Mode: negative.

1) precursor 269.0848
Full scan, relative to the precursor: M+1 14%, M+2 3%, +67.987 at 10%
strong (>30%): 269.085 [C13H17O4S- precursor]
medium (5-30%): 205.122 [C13H17O2- (O2S lost)]
weak (<5%): 71.017 93.033 126.169 155.988 [C6H4O3S-•]
ID: [M-H]- of C13H18O4S, probably 4-heptanoylbenzenesulfonic acid, CCCCCCC(=O)c1ccc(S(=O)(=O)O)cc1. (p = 0.79). RT 9.5 min.
Structure candidates for C13H18O4S [M-H]-, most likely first: 4-heptanoylbenzenesulfonic acid, CCCCCCC(=O)c1ccc(S(=O)(=O)O)cc1 79%; none of these 21%

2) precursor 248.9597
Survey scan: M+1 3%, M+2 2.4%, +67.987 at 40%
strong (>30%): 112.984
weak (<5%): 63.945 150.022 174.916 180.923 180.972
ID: Reads as inorganic or metal-containing ion. (p = 0.65). RT 9.5 min.

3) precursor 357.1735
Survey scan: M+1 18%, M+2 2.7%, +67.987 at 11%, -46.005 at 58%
strong (>30%): 357.174 [C18H29O5S- precursor]
medium (5-30%): 199.006 [C8H7O4S- (C10H22O lost)]
weak (<5%): 89.037 211.988 248.963 339.164
ID: Ion formula probably C18H29O5S-. (p = 0.78). RT 9.5 min.

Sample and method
Organism: Homo sapiens
MS platform: Thermo Q Exactive HF hybrid Orbitrap
Preparation in this study: Stool homogenized in methanol with deuterated SCFA internal standards, derivatized, reversed-phase C18 (BEH, 1.7 um) LC, Q Exactive HF negative mode targeted PRM, quantified against a null-matrix standard curve.
Sample metadata: time: infancy; clinical group: no peanut allergy; method: reversed phase C18, negative mode, targeted PRM, derivatized SCFA; material: stool; chromatography: Reversed phase; Acquity BEH C18 (150 x 2mm, 1.7um)
Data set: Stool short chain fatty acid (SCFA) levels in peanut allergy
